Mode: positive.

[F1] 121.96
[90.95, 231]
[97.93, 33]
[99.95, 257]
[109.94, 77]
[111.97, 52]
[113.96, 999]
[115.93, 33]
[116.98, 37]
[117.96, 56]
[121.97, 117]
Likely inorganic or metal-containing ion. This scan alone may not settle the call. Retention time: 3.2 min.

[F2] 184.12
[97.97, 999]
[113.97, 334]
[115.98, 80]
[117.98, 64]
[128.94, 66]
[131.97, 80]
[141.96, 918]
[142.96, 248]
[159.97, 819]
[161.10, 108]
Likely inorganic or metal-containing ion. This scan alone may not settle the call. Retention time: 3.4 min.

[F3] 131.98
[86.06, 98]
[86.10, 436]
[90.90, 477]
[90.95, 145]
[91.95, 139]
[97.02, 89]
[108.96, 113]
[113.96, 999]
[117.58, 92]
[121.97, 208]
Likely inorganic or metal-containing ion. This scan alone may not settle the call. Retention time: 3.4 min.

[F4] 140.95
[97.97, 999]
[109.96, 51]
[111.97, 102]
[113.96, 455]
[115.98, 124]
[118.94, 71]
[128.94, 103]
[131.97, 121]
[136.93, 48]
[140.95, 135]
Likely inorganic or metal-containing ion. This scan alone may not settle the call. Retention time: 3.6 min.

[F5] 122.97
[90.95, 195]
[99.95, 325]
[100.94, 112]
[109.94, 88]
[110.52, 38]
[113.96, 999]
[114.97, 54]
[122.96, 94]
Likely inorganic or metal-containing ion. This scan alone may not settle the call. Retention time: 3.7 min.

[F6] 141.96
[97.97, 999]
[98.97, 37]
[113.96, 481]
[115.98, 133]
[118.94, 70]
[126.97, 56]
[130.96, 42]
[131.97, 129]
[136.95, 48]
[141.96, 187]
Likely inorganic or metal-containing ion. This scan alone may not settle the call. Retention time: 3.7 min.

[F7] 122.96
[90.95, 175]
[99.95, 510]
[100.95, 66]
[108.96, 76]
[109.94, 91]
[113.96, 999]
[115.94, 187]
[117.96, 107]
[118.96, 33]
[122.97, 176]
Likely inorganic or metal-containing ion. This scan alone may not settle the call. Retention time: 3.9 min.

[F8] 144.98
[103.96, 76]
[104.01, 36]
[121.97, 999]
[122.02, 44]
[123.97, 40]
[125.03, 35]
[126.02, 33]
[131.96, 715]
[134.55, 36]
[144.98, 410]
Likely inorganic or metal-containing ion. This scan alone may not settle the call. Retention time: 3.9 min.

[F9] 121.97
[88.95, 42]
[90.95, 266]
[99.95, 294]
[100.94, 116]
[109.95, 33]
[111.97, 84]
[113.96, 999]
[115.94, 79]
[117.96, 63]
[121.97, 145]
Likely inorganic or metal-containing ion. This scan alone may not settle the call. Retention time: 4.0 min.

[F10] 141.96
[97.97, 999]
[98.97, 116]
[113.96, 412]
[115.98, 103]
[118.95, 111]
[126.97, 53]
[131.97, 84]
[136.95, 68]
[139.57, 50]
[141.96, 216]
Likely inorganic or metal-containing ion. This scan alone may not settle the call. Retention time: 4.0 min.

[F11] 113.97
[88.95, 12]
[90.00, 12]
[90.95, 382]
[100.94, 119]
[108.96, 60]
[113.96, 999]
Probably not a sample metabolite as such: iron adduct ion, FeC2H4NO+. This scan alone may not settle the call. Retention time: 4.0 min.

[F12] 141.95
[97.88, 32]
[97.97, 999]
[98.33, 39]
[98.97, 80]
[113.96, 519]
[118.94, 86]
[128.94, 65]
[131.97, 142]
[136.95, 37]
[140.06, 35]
Likely inorganic or metal-containing ion. This scan alone may not settle the call. Retention time: 4.1 min.

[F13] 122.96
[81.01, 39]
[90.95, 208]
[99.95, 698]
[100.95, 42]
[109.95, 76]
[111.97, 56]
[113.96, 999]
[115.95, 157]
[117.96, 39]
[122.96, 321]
Likely inorganic or metal-containing ion. This scan alone may not settle the call. Retention time: 4.2 min.

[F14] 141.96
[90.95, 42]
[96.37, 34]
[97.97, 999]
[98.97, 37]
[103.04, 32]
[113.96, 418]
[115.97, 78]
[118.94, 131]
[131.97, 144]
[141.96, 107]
Likely inorganic or metal-containing ion. This scan alone may not settle the call. Retention time: 4.3 min.

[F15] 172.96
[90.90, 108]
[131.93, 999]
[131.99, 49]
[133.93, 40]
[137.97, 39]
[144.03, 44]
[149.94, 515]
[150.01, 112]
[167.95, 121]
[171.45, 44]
Likely inorganic or metal-containing ion. This scan alone may not settle the call. Retention time: 4.3 min.

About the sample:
Instrument: maXis
Study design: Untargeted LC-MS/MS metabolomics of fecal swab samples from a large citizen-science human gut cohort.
Run type: blank
Data set: AmericanGut3K dataset
